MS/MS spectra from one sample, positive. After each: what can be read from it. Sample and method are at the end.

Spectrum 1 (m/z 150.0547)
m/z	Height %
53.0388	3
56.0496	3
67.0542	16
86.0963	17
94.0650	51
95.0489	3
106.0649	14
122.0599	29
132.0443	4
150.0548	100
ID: Likely Pyridoxal, Cc1ncc(CO)c(C=O)c1O (C8H9NO3, [M+H-H2O]+). (p = 0.74). Elutes at 68 s.
Ranked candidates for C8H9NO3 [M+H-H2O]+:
  Pyridoxal, Cc1ncc(CO)c(C=O)c1O, p=0.74
  something else, p=0.26
Peak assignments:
  m/z 53.0388 C4H5+ (loss of C4H3NO2)
  m/z 67.0542 C5H7+ (loss of C3HNO2)
  m/z 94.0650 C6H8N+ (loss of C2O2)
  m/z 95.0489 C6H7O+ (loss of C2HNO)
  m/z 106.0649 C7H8N+ (loss of CO2)
  m/z 122.0599 C7H8NO+ (loss of CO)
  m/z 132.0443 C8H6NO+ (loss of H2O)
  m/z 150.0548 C8H8NO2+ (precursor)

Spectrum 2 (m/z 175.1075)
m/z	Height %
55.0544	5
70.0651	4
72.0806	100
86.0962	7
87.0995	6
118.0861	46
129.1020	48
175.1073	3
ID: [M+H]+ of C7H14N2O3; a weak lead is Gly-Val, CC(C)C(NC(=O)CN)C(=O)O or something close to it. (p = 0.56). Elutes at 65 s.
Ranked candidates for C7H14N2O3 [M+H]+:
  Gly-Val, CC(C)C(NC(=O)CN)C(=O)O, p=0.56
  Glycylnorvaline, CCCC(NC(=O)CN)C(=O)O, p=0.04
  something else, p=0.40
Peak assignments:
  m/z 55.0544 C4H7+
  m/z 70.0651 C4H8N+
  m/z 72.0806 C4H10N+
  m/z 86.0962 C5H12N+ (loss of C2H3NO3)
  m/z 118.0861 C5H12NO2+ (loss of C2H3NO)
  m/z 129.1020 C6H13N2O+ (loss of CH2O2)
  m/z 175.1073 C7H15N2O3+ (precursor)

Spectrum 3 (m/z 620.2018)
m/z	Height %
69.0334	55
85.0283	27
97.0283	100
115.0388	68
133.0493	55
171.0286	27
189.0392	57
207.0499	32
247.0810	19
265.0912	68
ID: C22H38NO19+; most likely C22H34O19 as [M+NH4]+. No structure assigned. (p = 0.84). Elutes at 67 s.
Ranked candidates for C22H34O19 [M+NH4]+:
  Ribocitrin, O=C(O)CCC(CC(=O)O)(OC1OC(CO)C(OC2OC(CO)C(O)C2OC2OC(CO)C(O)C2O)C1O)C(=O)O, p=0.43
  O=C(O)CCC(CC(=O)O)(OC1OC(CO)C(OC2OC(CO)C(O)C2O)C1OC1OC(CO)C(O)C1O)C(=O)O, p=0.11
  something else, p=0.46
Peak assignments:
  m/z 69.0334 C4H5O+
  m/z 85.0283 C4H5O2+
  m/z 97.0283 C5H5O2+
  m/z 115.0388 C5H7O3+
  m/z 133.0493 C5H9O4+
  m/z 171.0286 C7H7O5+
  m/z 189.0392 C7H9O6+
  m/z 207.0499 C7H11O7+
  m/z 247.0810 C10H15O7+
  m/z 265.0912 C10H17O8+

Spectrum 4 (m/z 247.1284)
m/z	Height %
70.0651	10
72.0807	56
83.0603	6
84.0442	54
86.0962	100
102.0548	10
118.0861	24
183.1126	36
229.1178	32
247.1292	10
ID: [M+H]+ of C10H18N2O5; a weak lead is H-glu-val-oh, CC(C)C(NC(=O)C(N)CCC(=O)O)C(=O)O or something close to it. Class: Carboxylic acids and derivatives. (p = 0.51). Elutes at 64 s.
Ranked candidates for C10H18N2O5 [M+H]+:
  H-glu-val-oh, CC(C)C(NC(=O)C(N)CCC(=O)O)C(=O)O, p=0.42
  gamma-glutamylvaline, CC(C)C(NC(=O)CCC(N)C(=O)O)C(=O)O, p=0.05
  something else, p=0.53
Peak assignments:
  m/z 70.0651 C4H8N+
  m/z 72.0807 C4H10N+
  m/z 83.0603 C4H7N2+
  m/z 84.0442 C4H6NO+
  m/z 86.0962 C5H12N+
  m/z 102.0548 C4H8NO2+
  m/z 118.0861 C5H12NO2+
  m/z 183.1126 C9H15N2O2+ (loss of CH2O2 + H2O)
  m/z 229.1178 C10H17N2O4+ (loss of H2O)
  m/z 247.1292 C10H19N2O5+ (precursor)

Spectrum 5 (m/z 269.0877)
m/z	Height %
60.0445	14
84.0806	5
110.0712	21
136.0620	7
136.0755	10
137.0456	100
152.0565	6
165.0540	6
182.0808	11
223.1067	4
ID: Likely Inosine, O=c1nc[nH]c2c1ncn2C1OC(CO)C(O)C1O (C10H12N4O5, [M+H]+). (p = 0.75). Elutes at 64 s.
Ranked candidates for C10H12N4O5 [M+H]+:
  Inosine, O=c1nc[nH]c2c1ncn2C1OC(CO)C(O)C1O, p=0.75
  Allopurinol riboside, OCC1OC(n2ncc3c(O)ncnc32)C(O)C1O, p=0.04
  something else, p=0.21
Peak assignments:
  m/z 60.0445 C2H6NO+
  m/z 84.0806 C5H10N+
  m/z 110.0712 C5H8N3+
  m/z 136.0755 C8H10NO+
  m/z 137.0456 C5H5N4O+ (*n1cnc2c(=O)nc[nH]c21)
  m/z 182.0808 C9H12NO3+ (loss of CHN3O2)

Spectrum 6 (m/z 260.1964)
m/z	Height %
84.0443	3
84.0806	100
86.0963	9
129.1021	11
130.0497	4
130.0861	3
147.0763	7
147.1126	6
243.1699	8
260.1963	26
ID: [M+H]+ of C12H25N3O3; a weak lead is H-Lys-Leu-OH, CC(C)CC(NC(=O)C(N)CCCCN)C(=O)O or something close to it. (p = 0.57). Elutes at 64 s.
Ranked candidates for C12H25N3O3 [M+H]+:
  H-Lys-Leu-OH, CC(C)CC(NC(=O)C(N)CCCCN)C(=O)O, p=0.57
  Lysyl-Isoleucine, CCC(C)C(NC(=O)C(N)CCCCN)C(=O)O, p=0.04
  something else, p=0.39
Peak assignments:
  m/z 84.0806 C5H10N+
  m/z 86.0963 C5H12N+
  m/z 129.1021 C6H13N2O+
  m/z 130.0497 C5H8NO3+
  m/z 147.0763 C5H11N2O3+
  m/z 147.1126 C6H15N2O2+
  m/z 243.1699 C12H23N2O3+ (loss of NH3)
  m/z 260.1963 C12H26N3O3+ (precursor)

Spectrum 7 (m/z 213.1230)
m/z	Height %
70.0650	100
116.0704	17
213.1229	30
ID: Likely Pro-Pro, O=C(O)C1CCCN1C(=O)C1CCCN1 or a close isomer (C10H16N2O3, [M+H]+). (p = 0.74). Elutes at 63 s.
Ranked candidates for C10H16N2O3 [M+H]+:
  Pro-Pro, O=C(O)C1CCCN1C(=O)C1CCCN1, p=0.74
  something else, p=0.26
Peak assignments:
  m/z 70.0650 C4H8N+
  m/z 116.0704 C5H10NO2+ (loss of C5H7NO)
  m/z 213.1229 C10H17N2O3+ (precursor)

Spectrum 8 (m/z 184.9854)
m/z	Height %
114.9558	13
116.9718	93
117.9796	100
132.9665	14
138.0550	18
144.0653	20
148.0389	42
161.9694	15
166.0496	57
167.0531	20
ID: Likely inorganic or metal-containing ion. A better scan would help confirm this. (p = 0.78). Elutes at 62 s.

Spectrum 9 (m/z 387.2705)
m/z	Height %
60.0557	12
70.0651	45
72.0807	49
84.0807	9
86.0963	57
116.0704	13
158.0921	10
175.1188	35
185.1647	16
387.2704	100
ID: [M+H]+ of C17H34N6O4; a weak lead is VIR, CCC(C)C(NC(=O)C(N)C(C)C)C(=O)NC(CCCN=C(N)N)C(=O)O or something close to it. Class: Polypeptides. (p = 0.52). Elutes at 67 s.
Ranked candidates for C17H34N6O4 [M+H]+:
  VIR, CCC(C)C(NC(=O)C(N)C(C)C)C(=O)NC(CCCN=C(N)N)C(=O)O, p=0.18
  valylleucylarginine, CC(C)CC(NC(=O)C(N)C(C)C)C(=O)NC(CCCN=C(N)N)C(=O)O, p=0.10
  something else, p=0.72
Peak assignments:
  m/z 70.0651 C4H8N+
  m/z 72.0807 C4H10N+
  m/z 84.0807 C5H10N+
  m/z 86.0963 C5H12N+
  m/z 116.0704 C5H10NO2+
  m/z 158.0921 C6H12N3O2+
  m/z 175.1188 C6H15N4O2+
  m/z 185.1647 C10H21N2O+
  m/z 387.2704 C17H35N6O4+ (precursor)

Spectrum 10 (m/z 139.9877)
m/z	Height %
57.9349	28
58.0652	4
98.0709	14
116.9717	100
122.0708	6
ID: Likely inorganic or metal-containing ion. A better scan would help confirm this. (p = 0.78). Elutes at 62 s.

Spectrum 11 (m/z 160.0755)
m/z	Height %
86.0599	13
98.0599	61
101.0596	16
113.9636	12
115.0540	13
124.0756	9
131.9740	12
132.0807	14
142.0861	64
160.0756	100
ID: Ion formula C10H10NO+; adduct and structure open. A better scan would help confirm this. Elutes at 66 s.

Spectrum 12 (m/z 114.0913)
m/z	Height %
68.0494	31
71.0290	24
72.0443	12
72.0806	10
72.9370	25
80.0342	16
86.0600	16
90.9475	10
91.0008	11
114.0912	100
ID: Tentatively Caprolactam, OC1=NCCCCC1 (C6H11NO, [M+H]+). Elutes at 62 s.

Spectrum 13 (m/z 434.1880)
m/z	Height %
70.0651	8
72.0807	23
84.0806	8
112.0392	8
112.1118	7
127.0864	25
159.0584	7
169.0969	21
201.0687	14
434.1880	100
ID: C17H32N5O4S2+; most likely C17H31N5O4S2 as [M+H]+. No structure assigned. (p = 0.85). Elutes at 66 s.
Peak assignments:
  m/z 70.0651 C4H8N+
  m/z 72.0807 C4H10N+
  m/z 84.0806 C5H10N+
  m/z 112.0392 C5H6NO2+
  m/z 112.1118 C7H14N+
  m/z 127.0864 C6H11N2O+
  m/z 159.0584 C6H11N2OS+
  m/z 169.0969 C8H13N2O2+
  m/z 434.1880 C17H32N5O4S2+ (precursor)

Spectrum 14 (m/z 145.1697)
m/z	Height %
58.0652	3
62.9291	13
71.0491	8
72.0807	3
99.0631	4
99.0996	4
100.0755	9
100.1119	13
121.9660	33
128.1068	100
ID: Tentative composition C8H21N2+. Much of the strong signal is not assigned to this ion. Elutes at 62 s.

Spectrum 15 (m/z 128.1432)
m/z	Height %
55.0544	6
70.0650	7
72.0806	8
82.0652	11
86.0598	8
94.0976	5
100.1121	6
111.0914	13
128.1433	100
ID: Ion formula C8H18N+; adduct and structure open. Elutes at 62 s.

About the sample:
Organism: Mus musculus
Mass spectrometer: Q Exactive
Material: cecum
Extract: 70% methanol
Data set: BAAT knockout mouse metabolome
Accession: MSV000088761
